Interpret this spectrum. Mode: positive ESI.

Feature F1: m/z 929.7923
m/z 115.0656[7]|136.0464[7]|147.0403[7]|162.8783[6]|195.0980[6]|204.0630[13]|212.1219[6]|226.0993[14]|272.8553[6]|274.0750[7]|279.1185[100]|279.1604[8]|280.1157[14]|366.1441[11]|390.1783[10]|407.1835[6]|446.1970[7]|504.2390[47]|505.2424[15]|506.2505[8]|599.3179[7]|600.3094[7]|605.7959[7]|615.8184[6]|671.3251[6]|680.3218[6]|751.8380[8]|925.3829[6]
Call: Best ion formula, uncertain: C57H110KO6+. Retention time: 3.6 min.

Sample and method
Organism: Homo sapiens
MS platform: maXis
Preparation in this study: Sputum thawed, extracted with ethyl acetate/methanol or ethanol, diluted in methanol with ampicillin standard; UPLC Kinetex C18 column, 0.1% formic acid water/acetonitrile gradient, Bruker maXis impact qTOF.
Sample: material: sputum; method: C18 reversed-phase, positive ESI, maXis qTOF
Project: Cross Sectional CF Sputum Samples
